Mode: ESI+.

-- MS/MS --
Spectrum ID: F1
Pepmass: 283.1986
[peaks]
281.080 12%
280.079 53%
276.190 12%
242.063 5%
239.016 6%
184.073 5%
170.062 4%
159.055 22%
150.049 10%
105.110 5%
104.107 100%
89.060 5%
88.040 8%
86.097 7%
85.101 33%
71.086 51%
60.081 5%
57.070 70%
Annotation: By mass alone: 104.107 C5H14NO+, 88.040 C3H6NO2+, 86.097 C5H12N+, 85.101 C6H13+, 71.086 C5H11+, 57.070 C4H9+. Observed at 1459 s.

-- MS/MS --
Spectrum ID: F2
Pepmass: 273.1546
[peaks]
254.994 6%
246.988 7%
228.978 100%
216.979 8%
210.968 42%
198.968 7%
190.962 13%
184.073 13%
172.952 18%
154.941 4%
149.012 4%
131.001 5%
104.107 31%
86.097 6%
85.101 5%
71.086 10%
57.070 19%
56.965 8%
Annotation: By mass alone: 104.107 C5H14NO+, 86.097 C5H12N+, 71.086 C5H11+, 57.070 C4H9+. Observed at 1460 s.

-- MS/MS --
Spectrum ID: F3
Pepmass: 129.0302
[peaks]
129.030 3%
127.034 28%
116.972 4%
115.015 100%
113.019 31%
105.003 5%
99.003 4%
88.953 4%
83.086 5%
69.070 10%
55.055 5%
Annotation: Not annotated. Observed at 1460 s.

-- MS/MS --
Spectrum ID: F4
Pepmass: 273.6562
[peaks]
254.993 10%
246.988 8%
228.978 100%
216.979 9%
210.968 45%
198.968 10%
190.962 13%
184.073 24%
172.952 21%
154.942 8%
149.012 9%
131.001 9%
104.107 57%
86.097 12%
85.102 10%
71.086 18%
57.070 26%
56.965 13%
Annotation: By mass alone: 71.086 C5H11+, 57.070 C4H9+. Observed at 1461 s.

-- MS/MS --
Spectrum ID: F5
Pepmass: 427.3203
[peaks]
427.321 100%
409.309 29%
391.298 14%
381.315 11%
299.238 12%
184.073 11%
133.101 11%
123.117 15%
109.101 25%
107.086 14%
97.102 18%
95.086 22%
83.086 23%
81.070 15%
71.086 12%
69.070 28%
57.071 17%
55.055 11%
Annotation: Neutral losses: CH2O2 to 381.315. By mass alone: 133.101 C10H13+, 123.117 C9H15+, 109.101 C8H13+, 107.086 C8H11+, 97.102 C7H13+, 95.086 C7H11+, 83.086 C6H11+, 81.070 C6H9+, 71.086 C5H11+, 69.070 C5H9+, 57.071 C4H9+, 55.055 C4H7+. Observed at 1461 s.

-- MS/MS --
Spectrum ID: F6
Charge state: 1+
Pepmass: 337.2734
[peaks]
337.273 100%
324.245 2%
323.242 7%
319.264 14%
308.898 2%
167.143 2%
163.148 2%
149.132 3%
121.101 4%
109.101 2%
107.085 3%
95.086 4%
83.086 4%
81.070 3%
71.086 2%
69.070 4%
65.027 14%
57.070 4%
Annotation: Ion formula probably C21H37O3+. Observed at 1461 s.
Peak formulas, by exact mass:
- m/z 57.070 C4H9+
- m/z 69.070 C5H9+
- m/z 71.086 C5H11+
- m/z 81.070 C6H9+
- m/z 83.086 C6H11+
- m/z 95.086 C7H11+
- m/z 107.085 C8H11+
- m/z 109.101 C8H13+
- m/z 121.101 C9H13+
- m/z 149.132 C11H17+
- m/z 163.148 C12H19+
- m/z 167.143 C11H19O+
- m/z 319.264 C21H35O2+ (H2O lost)
- m/z 337.273 precursor

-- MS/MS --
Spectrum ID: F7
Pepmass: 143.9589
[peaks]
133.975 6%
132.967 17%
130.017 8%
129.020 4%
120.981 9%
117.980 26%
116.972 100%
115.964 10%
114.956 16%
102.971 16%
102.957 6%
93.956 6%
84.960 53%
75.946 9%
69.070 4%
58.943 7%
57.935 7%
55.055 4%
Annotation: Likely inorganic or metal-containing ion. Observed at 1463 s.

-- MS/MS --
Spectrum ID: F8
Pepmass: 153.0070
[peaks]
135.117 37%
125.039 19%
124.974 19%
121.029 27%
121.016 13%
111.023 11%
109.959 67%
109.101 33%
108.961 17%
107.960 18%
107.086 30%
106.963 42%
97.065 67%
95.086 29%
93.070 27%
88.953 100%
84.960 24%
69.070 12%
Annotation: Unassigned. Observed at 1463 s.

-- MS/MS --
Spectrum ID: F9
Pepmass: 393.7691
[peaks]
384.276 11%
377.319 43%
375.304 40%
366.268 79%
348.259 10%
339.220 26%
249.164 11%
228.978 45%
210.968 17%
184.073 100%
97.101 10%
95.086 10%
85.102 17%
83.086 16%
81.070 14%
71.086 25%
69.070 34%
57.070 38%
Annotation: By mass alone: 97.101 C7H13+, 95.086 C7H11+, 85.102 C6H13+, 83.086 C6H11+, 81.070 C6H9+, 71.086 C5H11+, 69.070 C5H9+, 57.070 C4H9+. Observed at 1463 s.

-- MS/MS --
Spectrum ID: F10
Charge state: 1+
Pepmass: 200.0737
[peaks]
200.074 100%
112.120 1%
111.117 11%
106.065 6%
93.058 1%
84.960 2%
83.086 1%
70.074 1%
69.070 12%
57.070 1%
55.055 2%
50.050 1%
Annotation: By mass alone: 106.065 C7H8N+, 83.086 C6H11+, 69.070 C5H9+, 57.070 C4H9+, 55.055 C4H7+. Observed at 1463 s.

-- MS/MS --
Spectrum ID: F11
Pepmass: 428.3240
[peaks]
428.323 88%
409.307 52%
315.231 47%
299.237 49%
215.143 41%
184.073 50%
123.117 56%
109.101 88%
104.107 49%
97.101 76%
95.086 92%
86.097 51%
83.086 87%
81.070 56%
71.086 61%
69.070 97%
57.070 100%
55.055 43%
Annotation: By mass alone: 123.117 C9H15+, 109.101 C8H13+, 104.107 C5H14NO+, 97.101 C7H13+, 95.086 C7H11+, 86.097 C5H12N+, 83.086 C6H11+, 81.070 C6H9+, 71.086 C5H11+, 69.070 C5H9+, 57.070 C4H9+, 55.055 C4H7+. Observed at 1464 s.

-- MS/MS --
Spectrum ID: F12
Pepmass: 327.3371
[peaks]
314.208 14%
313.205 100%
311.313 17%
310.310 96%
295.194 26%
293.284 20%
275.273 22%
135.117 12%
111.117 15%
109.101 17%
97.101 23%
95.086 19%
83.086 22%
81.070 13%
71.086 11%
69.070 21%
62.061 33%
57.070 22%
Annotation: Ion formula probably C20H43N2O+. Observed at 1464 s.
Peak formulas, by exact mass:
- m/z 57.070 C4H9+
- m/z 62.061 C2H8NO+
- m/z 69.070 C5H9+
- m/z 71.086 C5H11+
- m/z 81.070 C6H9+
- m/z 83.086 C6H11+
- m/z 95.086 C7H11+
- m/z 97.101 C7H13+
- m/z 109.101 C8H13+
- m/z 111.117 C8H15+
- m/z 135.117 C10H15+
- m/z 310.310 C20H40NO+ (NH3 lost)

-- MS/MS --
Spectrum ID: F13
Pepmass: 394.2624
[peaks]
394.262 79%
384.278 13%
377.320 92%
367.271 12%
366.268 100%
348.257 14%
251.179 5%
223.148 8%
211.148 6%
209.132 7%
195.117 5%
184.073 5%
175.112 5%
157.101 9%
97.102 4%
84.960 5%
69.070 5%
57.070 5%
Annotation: Neutral losses: CO to 366.268, CH2O2 to 348.257. By mass alone: 157.101 C12H13+. Observed at 1465 s.

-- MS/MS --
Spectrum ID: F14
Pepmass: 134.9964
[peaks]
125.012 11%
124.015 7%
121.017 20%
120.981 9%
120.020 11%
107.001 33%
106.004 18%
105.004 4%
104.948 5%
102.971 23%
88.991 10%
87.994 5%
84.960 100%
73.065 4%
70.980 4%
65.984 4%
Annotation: Likely metal adduct ion. Observed at 1466 s.

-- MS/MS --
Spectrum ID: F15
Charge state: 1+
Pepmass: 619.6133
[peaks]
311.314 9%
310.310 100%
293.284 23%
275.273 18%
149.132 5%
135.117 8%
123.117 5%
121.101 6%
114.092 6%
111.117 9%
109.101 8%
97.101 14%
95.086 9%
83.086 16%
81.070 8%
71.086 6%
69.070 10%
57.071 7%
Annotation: Ion formula probably C40H79N2O2+. Observed at 1466 s.
Peak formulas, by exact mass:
- m/z 57.071 C4H9+
- m/z 69.070 C5H9+
- m/z 71.086 C5H11+
- m/z 81.070 C6H9+
- m/z 83.086 C6H11+
- m/z 95.086 C7H11+
- m/z 97.101 C7H13+
- m/z 109.101 C8H13+
- m/z 111.117 C8H15+
- m/z 114.092 C6H12NO+
- m/z 121.101 C9H13+
- m/z 123.117 C9H15+
- m/z 135.117 C10H15+
- m/z 149.132 C11H17+
- m/z 275.273 C20H35+
- m/z 293.284 C20H37O+
- m/z 310.310 C20H40NO+

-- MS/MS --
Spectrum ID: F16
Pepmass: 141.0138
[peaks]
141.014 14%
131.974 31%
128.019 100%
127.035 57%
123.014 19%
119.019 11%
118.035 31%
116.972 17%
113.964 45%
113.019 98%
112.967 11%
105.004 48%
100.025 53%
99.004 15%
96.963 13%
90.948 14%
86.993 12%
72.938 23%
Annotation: Likely inorganic or metal-containing ion. A better scan would help confirm this. Observed at 1466 s.

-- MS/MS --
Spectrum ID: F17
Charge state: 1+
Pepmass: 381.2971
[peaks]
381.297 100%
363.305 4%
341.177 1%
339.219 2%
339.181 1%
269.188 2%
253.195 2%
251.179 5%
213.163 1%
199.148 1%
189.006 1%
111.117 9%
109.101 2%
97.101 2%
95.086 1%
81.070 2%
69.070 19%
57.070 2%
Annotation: Likely the lipid MG 18:0 (C21H42O4, [M+Na]+). This ion alone may not settle the call. Observed at 1468 s.
Peak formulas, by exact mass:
- m/z 57.070 C4H9+
- m/z 69.070 C5H9+
- m/z 81.070 C6H9+
- m/z 95.086 C7H11+
- m/z 97.101 C7H13+
- m/z 109.101 C8H13+
- m/z 111.117 C8H15+
- m/z 381.297 precursor

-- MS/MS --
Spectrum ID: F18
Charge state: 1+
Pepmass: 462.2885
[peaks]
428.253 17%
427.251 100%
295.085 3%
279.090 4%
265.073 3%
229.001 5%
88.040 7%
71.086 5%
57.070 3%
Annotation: Neutral losses: H2O + NH3 to 427.251. By mass alone: 88.040 C3H6NO2+, 71.086 C5H11+. Candidate ion formulas, none certain: C23H44NO6S+ (score 0.41, explains 62%). Observed at 1468 s.

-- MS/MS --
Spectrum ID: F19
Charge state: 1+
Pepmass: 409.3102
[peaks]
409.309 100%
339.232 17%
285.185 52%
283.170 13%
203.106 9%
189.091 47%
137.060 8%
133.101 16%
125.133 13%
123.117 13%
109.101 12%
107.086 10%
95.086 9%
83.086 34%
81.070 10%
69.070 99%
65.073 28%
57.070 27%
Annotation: Ion C28H41O2+, likely [M+H]+ of C28H40O2; structure open. Observed at 1468 s.
Chance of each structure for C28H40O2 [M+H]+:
- ganodesterone, CC(C)C(C)C=CC(C)C1CCC2C3=CC(=O)C4=CC(=O)CCC4(C)C3CCC21C: 0.14
- CC(C)C(C)C=CC(C)C1CCC2C3=C(CCC21C)C1(C)CCC(=O)CC1=CC3=O (in silico): 0.10
- something else: 0.76
Peak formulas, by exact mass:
- m/z 57.070 C4H9+
- m/z 69.070 C5H9+
- m/z 81.070 C6H9+
- m/z 83.086 C6H11+
- m/z 95.086 C7H11+
- m/z 107.086 C8H11+
- m/z 109.101 C8H13+
- m/z 123.117 C9H15+
- m/z 125.133 C9H17+
- m/z 133.101 C10H13+
- m/z 137.060 C8H9O2+
- m/z 189.091 C12H13O2+
- m/z 203.106 C13H15O2+
- m/z 283.170 C19H23O2+
- m/z 285.185 C19H25O2+
- m/z 339.232 C23H31O2+ (C5H10 lost)
- m/z 409.309 precursor

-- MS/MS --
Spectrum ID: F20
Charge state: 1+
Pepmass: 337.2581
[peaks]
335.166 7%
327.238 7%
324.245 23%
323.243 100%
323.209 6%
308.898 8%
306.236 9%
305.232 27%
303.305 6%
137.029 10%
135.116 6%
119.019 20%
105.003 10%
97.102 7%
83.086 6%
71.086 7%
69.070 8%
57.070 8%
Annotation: Neutral losses: CH4O to 305.232. By mass alone: 97.102 C7H13+, 83.086 C6H11+, 71.086 C5H11+, 69.070 C5H9+, 57.070 C4H9+. Candidate ion formulas, none certain: C17H37O6+ (score 0.42, explains 46%). Observed at 1469 s.

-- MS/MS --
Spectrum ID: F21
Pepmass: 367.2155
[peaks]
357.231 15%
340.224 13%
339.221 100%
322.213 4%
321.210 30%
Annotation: Neutral losses: CO to 339.221, CH2O2 to 321.210. Candidate ion formulas, none certain: C17H35O6S+ (score 0.39, explains 53%). Observed at 1469 s.

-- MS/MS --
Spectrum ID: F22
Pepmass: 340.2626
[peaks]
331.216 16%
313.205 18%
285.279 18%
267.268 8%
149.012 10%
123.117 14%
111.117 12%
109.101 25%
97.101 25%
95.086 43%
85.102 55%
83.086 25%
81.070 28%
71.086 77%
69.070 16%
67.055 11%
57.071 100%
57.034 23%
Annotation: Candidate ion formulas, none certain: C23H34NO+ (score 0.61, explains 81%). Assuming C23H34NO+: assigned ions: 123.117 C9H15+, 111.117 C8H15+, 109.101 C8H13+, 97.101 C7H13+, 95.086 C7H11+, 85.102 C6H13+, 83.086 C6H11+, 81.070 C6H9+, 71.086 C5H11+, 69.070 C5H9+, 67.055 C5H7+, 57.071 C4H9+, 57.034 C3H5O+. Observed at 1470 s.

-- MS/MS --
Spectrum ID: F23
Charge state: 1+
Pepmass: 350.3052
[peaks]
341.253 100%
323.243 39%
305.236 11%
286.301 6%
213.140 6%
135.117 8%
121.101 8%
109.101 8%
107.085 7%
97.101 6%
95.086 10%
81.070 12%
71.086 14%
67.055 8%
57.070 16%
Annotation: Ion formula probably C22H40NO2+. Much of the strong signal is not assigned to this ion. Observed at 1472 s.

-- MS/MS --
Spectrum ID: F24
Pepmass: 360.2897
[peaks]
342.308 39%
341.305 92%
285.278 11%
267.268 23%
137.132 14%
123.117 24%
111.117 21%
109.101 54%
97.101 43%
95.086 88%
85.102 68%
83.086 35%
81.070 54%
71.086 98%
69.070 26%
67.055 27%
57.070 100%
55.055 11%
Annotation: Ion formula probably C23H38NO2+. Observed at 1473 s.
Peak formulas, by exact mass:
- m/z 55.055 C4H7+
- m/z 57.070 C4H9+
- m/z 67.055 C5H7+
- m/z 69.070 C5H9+
- m/z 71.086 C5H11+
- m/z 81.070 C6H9+
- m/z 83.086 C6H11+
- m/z 85.102 C6H13+
- m/z 95.086 C7H11+
- m/z 97.101 C7H13+
- m/z 109.101 C8H13+
- m/z 111.117 C8H15+
- m/z 123.117 C9H15+
- m/z 137.132 C10H17+
- m/z 267.268 C18H35O+ (C5H3NO lost)

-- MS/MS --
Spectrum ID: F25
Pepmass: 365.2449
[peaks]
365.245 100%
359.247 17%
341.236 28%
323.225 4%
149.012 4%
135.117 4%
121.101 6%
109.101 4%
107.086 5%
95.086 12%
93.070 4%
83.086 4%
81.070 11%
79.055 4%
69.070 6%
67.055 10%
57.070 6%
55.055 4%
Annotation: The ion is C23H34NaO2+. This ion alone may not settle the call. Observed at 1473 s.
Peak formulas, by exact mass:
- m/z 55.055 C4H7+
- m/z 57.070 C4H9+
- m/z 67.055 C5H7+
- m/z 69.070 C5H9+
- m/z 79.055 C6H7+
- m/z 81.070 C6H9+
- m/z 83.086 C6H11+
- m/z 93.070 C7H9+
- m/z 95.086 C7H11+
- m/z 107.086 C8H11+
- m/z 109.101 C8H13+
- m/z 121.101 C9H13+
- m/z 135.117 C10H15+
- m/z 365.245 precursor

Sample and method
Species: Pavona decussata
Acquired on: ThermoTM Q-ExactiveTM mass spectrometer
Preparation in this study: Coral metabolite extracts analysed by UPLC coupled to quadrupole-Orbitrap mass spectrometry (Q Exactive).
Run details: material: coral
Study: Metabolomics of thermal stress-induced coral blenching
